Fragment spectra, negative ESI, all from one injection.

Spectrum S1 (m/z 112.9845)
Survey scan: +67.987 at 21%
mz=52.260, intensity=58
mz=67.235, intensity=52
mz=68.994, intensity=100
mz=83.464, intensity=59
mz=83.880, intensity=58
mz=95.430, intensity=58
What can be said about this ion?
Ion formula C2F3O2-; adduct and structure open. A better scan would help confirm this. Some main peaks are unassigned, so the spectrum may be mixed. Elutes at 12.4 min. Energy setting: 30.

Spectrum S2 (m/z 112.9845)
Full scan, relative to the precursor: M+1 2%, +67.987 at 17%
mz=56.994, intensity=86, ion=F3-
mz=59.675, intensity=86
mz=68.995, intensity=100, ion=CF3-
Which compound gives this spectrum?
Likely Trifluoroacetic acid, O=C(O)C(F)(F)F (C2HF3O2, [M-H]-). Likely class: Carboxylic acids and derivatives. A better scan would help confirm this. Confidence 0.77. Elutes at 12.5 min. Energy setting: 30.
Structure candidates for C2HF3O2 [M-H]-, most likely first: Trifluoroacetic acid, O=C(O)C(F)(F)F 0.77 | not listed 0.23

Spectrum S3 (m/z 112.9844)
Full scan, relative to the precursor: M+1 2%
mz=68.994, intensity=100, ion=CF3-
mz=70.183, intensity=57
Identity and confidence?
Likely Trifluoroacetic acid, O=C(O)C(F)(F)F (C2HF3O2, [M-H]-). Likely class: Carboxylic acids and derivatives. A better scan would help confirm this. Confidence 0.77. Elutes at 12.6 min. Energy setting: 30.
Structure candidates for C2HF3O2 [M-H]-, most likely first: Trifluoroacetic acid, O=C(O)C(F)(F)F 0.77 | not listed 0.23

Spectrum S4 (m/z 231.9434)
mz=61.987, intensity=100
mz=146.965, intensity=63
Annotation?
Likely inorganic or metal-containing ion. Confidence 0.80. Elutes at 12.7 min. Energy setting: 30.

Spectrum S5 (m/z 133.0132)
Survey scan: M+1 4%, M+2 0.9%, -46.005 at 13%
mz=68.015, intensity=7
mz=71.013, intensity=58, ion=C3H3O2-
mz=115.003, intensity=100, ion=C4H3O4-
mz=133.013, intensity=30, ion=C4H5O5- (precursor)
Annotation?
Best ion formula, uncertain: C4H5O5-. Confidence 0.88. Elutes at 12.7 min. Energy setting: 30.

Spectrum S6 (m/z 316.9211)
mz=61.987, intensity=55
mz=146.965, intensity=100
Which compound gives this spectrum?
Likely salt cluster ion: N4O12Na3-. A better scan would help confirm this. Confidence 0.88. Elutes at 12.8 min. Energy setting: 30.

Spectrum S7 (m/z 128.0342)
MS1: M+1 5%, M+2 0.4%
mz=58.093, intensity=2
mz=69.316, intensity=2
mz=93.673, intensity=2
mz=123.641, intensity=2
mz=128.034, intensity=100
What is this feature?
Best ion formula, uncertain: C5H6NO3-. A better scan would help confirm this. Elutes at 12.8 min. Energy setting: 30.

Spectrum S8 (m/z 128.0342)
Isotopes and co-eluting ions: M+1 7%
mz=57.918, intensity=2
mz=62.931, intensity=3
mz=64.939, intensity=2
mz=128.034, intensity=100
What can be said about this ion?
Best ion formula, uncertain: C5H6NO3-. A better scan would help confirm this. Elutes at 12.9 min. Energy setting: 30.

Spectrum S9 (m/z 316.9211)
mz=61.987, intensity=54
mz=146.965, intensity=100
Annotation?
Likely salt cluster ion: N4O12Na3-. A better scan would help confirm this. Confidence 0.90. Elutes at 12.9 min. Energy setting: 30.

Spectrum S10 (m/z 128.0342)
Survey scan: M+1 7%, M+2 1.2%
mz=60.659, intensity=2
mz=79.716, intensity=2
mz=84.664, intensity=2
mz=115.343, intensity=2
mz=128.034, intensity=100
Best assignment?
Best ion formula, uncertain: C5H6NO3-. A better scan would help confirm this. Elutes at 12.9 min. Energy setting: 30.

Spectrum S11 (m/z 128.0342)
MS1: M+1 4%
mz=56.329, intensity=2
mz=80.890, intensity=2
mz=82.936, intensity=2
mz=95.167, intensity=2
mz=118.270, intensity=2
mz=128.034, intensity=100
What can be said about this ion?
Ion formula C5H6NO3-; adduct and structure open. A better scan would help confirm this. Elutes at 13.0 min. Energy setting: 30.

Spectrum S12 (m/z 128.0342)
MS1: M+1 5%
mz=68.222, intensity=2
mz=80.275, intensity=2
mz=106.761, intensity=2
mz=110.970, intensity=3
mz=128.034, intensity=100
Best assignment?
Ion formula C5H6NO3-; adduct and structure open. A better scan would help confirm this. Elutes at 13.0 min. Energy setting: 30.

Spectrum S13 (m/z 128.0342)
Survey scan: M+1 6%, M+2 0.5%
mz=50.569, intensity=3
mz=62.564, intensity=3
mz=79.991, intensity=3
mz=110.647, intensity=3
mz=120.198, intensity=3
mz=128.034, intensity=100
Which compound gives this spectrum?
Ion formula C5H6NO3-; adduct and structure open. A better scan would help confirm this. Elutes at 13.1 min. Energy setting: 30.

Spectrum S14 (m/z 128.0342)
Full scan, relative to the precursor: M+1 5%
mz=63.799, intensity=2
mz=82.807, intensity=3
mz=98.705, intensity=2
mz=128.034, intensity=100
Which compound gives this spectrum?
Ion formula C5H6NO3-; adduct and structure open. A better scan would help confirm this. Elutes at 13.1 min. Energy setting: 30.

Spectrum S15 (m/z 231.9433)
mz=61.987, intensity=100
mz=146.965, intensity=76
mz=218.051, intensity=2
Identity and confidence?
Likely salt cluster ion: N3O9Na2-. Confidence 0.97. Elutes at 13.2 min. Energy setting: 30.

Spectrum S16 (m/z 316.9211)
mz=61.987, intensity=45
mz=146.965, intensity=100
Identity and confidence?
Likely salt cluster ion: N4O12Na3-. A better scan would help confirm this. Confidence 0.89. Elutes at 13.2 min. Energy setting: 30.

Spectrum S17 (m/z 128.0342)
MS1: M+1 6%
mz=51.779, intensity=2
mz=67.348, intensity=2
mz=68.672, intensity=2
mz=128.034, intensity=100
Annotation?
Ion formula C5H6NO3-; adduct and structure open. A better scan would help confirm this. Elutes at 13.2 min. Energy setting: 30.

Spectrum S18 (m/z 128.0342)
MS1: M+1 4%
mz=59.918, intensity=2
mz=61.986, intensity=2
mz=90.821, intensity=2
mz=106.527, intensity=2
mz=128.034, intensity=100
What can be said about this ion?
Best ion formula, uncertain: C5H6NO3-. A better scan would help confirm this. Elutes at 13.2 min. Energy setting: 30.

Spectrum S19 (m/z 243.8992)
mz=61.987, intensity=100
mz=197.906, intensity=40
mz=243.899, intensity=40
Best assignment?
Likely inorganic or metal-containing ion. A better scan would help confirm this. Confidence 0.78. Elutes at 13.3 min. Energy setting: 30.

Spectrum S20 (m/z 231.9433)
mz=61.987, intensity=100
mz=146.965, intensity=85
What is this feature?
Likely salt cluster ion: N3O9Na2-. A better scan would help confirm this. Confidence 0.95. Elutes at 13.3 min. Energy setting: 30.

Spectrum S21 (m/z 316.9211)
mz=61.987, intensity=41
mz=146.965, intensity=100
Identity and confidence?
Likely salt cluster ion: N4O12Na3-. A better scan would help confirm this. Confidence 0.89. Elutes at 13.3 min. Energy setting: 30.

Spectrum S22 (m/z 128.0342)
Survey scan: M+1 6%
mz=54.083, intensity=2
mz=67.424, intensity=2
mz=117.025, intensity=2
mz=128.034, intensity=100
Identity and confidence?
Best ion formula, uncertain: C5H6NO3-. A better scan would help confirm this. Elutes at 13.3 min. Energy setting: 30.

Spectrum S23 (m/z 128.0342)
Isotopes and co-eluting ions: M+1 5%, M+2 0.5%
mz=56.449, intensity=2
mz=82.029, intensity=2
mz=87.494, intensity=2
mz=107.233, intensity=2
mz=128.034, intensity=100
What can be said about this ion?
Ion formula C5H6NO3-; adduct and structure open. A better scan would help confirm this. Elutes at 13.4 min. Energy setting: 30.

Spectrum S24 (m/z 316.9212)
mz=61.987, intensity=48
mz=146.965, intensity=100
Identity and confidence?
Likely salt cluster ion: N4O12Na3-. A better scan would help confirm this. Confidence 0.88. Elutes at 13.4 min. Energy setting: 30.

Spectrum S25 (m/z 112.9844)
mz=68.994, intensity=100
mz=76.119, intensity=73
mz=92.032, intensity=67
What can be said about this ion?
Ion formula C2F3O2-; adduct and structure open. A better scan would help confirm this. Some main peaks are unassigned, so the spectrum may be mixed. Elutes at 13.4 min. Energy setting: 30.

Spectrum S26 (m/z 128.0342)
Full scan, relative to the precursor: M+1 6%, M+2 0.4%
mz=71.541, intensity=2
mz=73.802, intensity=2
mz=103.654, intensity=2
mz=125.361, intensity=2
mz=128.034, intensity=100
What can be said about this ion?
Best ion formula, uncertain: C5H6NO3-. A better scan would help confirm this. Elutes at 13.4 min. Energy setting: 30.

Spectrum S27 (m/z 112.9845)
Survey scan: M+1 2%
mz=68.994, intensity=100, ion=CF3-
mz=106.971, intensity=78
Annotation?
Likely formula C2HF3O2 ([M-H]-, ion C2F3O2-). A better scan would help confirm this. Confidence 0.90. Elutes at 13.5 min. Energy setting: 30.
Structure candidates for C2HF3O2 [M-H]-, most likely first: Trifluoroacetic acid, O=C(O)C(F)(F)F 0.43 | 2,2-difluoro-2-hydroxyacetyl fluoride, O=C(F)C(O)(F)F 0.04 | not listed 0.53

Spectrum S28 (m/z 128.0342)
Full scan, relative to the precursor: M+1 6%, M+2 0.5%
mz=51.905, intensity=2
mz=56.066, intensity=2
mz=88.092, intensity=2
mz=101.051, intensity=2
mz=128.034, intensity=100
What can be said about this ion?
Best ion formula, uncertain: C5H6NO3-. A better scan would help confirm this. Elutes at 13.5 min. Energy setting: 30.

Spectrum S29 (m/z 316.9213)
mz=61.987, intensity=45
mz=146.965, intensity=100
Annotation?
Likely salt cluster ion: N4O12Na3-. A better scan would help confirm this. Confidence 0.87. Elutes at 13.5 min. Energy setting: 30.

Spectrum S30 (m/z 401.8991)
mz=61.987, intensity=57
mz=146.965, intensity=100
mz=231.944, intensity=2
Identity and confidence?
Likely salt cluster ion: N5O15Na4-. Confidence 0.97. Elutes at 13.5 min. Energy setting: 30.

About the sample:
Sample origin: Arabidopsis thaliana
MS platform: Thermo Q Exactive HF hybrid Orbitrap
Material: plant tissue
Method: HILIC amide, negative mode
Title: Arabidopsis Nit1 knockout metabolomics
Repository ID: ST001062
